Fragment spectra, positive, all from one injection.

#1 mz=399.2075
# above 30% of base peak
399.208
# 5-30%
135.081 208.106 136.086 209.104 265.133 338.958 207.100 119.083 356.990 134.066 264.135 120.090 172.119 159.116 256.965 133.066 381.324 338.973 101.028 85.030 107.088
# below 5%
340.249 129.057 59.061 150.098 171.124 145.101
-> Low-mass fragments fit 145.101 C11H13+, 85.030 C4H5O2+, 59.061 C2H7N2+. tR 1.2 min.

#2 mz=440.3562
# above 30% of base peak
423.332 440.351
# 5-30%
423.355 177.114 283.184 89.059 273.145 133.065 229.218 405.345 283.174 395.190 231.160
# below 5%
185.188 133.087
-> Neutral losses: NH3 to 423.332. Low-mass fragments fit 89.059 C4H9O2+. tR 1.2 min.

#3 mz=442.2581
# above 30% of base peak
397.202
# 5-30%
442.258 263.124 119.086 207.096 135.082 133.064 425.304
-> Neutral losses: C2H7N to 397.202. Low-mass fragments fit 119.086 C9H11+. tR 1.2 min.

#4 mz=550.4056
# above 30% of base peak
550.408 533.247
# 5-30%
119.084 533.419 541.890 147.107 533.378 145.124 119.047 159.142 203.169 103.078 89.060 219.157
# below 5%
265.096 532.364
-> Neutral losses: NH3 to 533.378. Low-mass fragments fit 89.060 C4H9O2+. tR 1.3 min.

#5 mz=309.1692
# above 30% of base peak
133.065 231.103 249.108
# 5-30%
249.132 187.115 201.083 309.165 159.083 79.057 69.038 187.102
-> Ion C17H25O5+, likely [M+H]+ of C17H24O5; structure open. A better scan would help confirm this. tR 1.3 min.

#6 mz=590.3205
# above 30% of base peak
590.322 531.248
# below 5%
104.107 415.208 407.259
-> Neutral losses: C3H9N to 531.248. Fragment formulas: 531.248 C27H41NaO7P+, 104.107 C5H14NO+. Likely the lipid LPC 22:6 (C30H50NO7P, [M+Na]+). tR 1.3 min.

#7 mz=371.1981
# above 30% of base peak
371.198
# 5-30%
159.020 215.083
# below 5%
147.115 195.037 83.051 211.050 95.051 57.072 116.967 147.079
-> Likely metal adduct ion. tR 1.4 min.

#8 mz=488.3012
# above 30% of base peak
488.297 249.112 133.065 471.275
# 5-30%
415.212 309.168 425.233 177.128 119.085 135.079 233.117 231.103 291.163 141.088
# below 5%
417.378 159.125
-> Neutral losses: NH3 to 471.275. Main product ions: 471.275 C28H39O6+, 415.212 C24H31O6+, 249.112 C14H17O4+, 133.065 C9H9O+. Tentative composition C28H42NO6+. tR 1.4 min.

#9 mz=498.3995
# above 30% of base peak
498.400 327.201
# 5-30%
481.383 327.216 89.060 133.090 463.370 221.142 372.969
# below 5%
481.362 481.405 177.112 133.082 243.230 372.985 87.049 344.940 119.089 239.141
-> Composition C25H56NO8+; not identified further. A better scan would help confirm this. tR 1.4 min.

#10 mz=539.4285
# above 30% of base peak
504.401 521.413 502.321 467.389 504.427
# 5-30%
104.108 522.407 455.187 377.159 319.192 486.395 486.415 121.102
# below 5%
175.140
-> Tentative composition C32H59O6+. A better scan would help confirm this. tR 1.4 min.

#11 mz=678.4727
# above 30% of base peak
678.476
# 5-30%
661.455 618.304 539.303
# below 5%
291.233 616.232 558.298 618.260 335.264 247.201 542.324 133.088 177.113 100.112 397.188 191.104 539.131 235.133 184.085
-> Tentative composition C35H68NO11+. A better scan would help confirm this. tR 1.5 min.

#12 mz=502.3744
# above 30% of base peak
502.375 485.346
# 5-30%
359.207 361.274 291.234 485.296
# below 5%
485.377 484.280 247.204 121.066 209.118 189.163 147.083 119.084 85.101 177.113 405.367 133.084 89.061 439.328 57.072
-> Main product ions: 485.346 C27H49O7+, 359.207 C18H31O7+, 247.204 C17H27O+, 121.066 C8H9O+. Tentatively CCCCCCCCCc1ccc(OCCOCCOCCOCCOCCOCCO)cc1 or a related isomer (C27H48O7, [M+NH4]+). tR 1.6 min.
Chance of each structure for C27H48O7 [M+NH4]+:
- 0.37 CCCCCCCCCc1ccc(OCCOCCOCCOCCOCCOCCO)cc1
- 0.05 CCCCCCC(C)(C)c1ccc(OCCOCCOCCOCCOCCOCCO)cc1
- 0.04 CCC(C)CCC(CC)c1ccc(OCCOCCOCCOCCOCCOCCO)cc1
- 0.03 CCCCCC(C)(CC)c1ccc(OCCOCCOCCOCCOCCOCCO)cc1
- 0.51 something else

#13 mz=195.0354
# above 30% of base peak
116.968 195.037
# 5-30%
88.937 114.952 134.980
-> Likely inorganic or metal-containing ion. tR 1.6 min.

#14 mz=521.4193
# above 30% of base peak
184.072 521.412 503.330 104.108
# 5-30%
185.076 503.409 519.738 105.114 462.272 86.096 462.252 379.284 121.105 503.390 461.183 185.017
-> Neutral losses: H2O to 503.409. Low-mass fragments fit 104.108 C5H14NO+, 86.096 C5H12N+. tR 1.6 min.

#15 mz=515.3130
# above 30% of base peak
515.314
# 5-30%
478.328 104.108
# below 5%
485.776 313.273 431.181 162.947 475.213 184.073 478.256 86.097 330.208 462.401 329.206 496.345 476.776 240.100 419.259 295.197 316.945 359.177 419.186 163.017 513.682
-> Low-mass fragments fit 104.108 C5H14NO+, 86.097 C5H12N+. tR 1.7 min.

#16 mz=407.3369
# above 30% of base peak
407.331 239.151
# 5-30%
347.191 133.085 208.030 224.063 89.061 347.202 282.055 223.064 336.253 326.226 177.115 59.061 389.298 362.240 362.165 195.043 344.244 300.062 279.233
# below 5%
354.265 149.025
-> Low-mass fragments fit 89.061 C4H9O2+, 59.061 C2H7N2+. tR 1.8 min.

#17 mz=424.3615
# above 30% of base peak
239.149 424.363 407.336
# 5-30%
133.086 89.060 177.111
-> Neutral losses: NH3 to 407.336. Assigned ions: 407.336 C22H47O6+, 239.149 C10H23O6+. Likely Laureth-5, CCCCCCCCCCCCOCCOCCOCCOCCOCCO or a close isomer (C22H46O6, [M+NH4]+). tR 1.8 min.
Chance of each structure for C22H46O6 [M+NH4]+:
- 0.78 Laureth-5, CCCCCCCCCCCCOCCOCCOCCOCCOCCO
- 0.04 CCCCCCCCCCC(C)OCCOCCOCCOCCOCCO
- 0.18 something else

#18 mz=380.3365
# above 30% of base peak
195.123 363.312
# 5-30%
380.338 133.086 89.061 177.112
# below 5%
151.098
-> Neutral losses: NH3 to 363.312. Peaks explained: 363.312 C20H43O5+, 195.123 C8H19O5+. Likely 3,6,9,12-Tetraoxatetracosan-1-ol, CCCCCCCCCCCCOCCOCCOCCOCCO or a close isomer (C20H42O5, [M+NH4]+). tR 1.9 min.
Chance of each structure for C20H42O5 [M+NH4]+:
- 0.79 3,6,9,12-Tetraoxatetracosan-1-ol, CCCCCCCCCCCCOCCOCCOCCOCCO
- 0.04 2-[2-[2-[2-(3-methylundecoxy)ethoxy]ethoxy]ethoxy]ethanol, CCCCCCCCC(C)CCOCCOCCOCCOCCO
- 0.17 something else

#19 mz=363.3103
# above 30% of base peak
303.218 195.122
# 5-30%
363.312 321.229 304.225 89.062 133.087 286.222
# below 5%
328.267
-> Tentative composition C20H43O5+. A better scan would help confirm this. Much of the strong signal is not assigned to this ion. tR 1.9 min.

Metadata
Organism: Homo sapiens
Study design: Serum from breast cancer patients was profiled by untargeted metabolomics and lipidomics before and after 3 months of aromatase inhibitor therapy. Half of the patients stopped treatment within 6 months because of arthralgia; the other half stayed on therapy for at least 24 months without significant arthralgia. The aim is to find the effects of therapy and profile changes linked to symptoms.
Sample metadata: time: baseline; method: positive mode; material: serum; clinical group: no significant arthralgia, stayed on therapy; treatment: before aromatase inhibitor therapy
Project: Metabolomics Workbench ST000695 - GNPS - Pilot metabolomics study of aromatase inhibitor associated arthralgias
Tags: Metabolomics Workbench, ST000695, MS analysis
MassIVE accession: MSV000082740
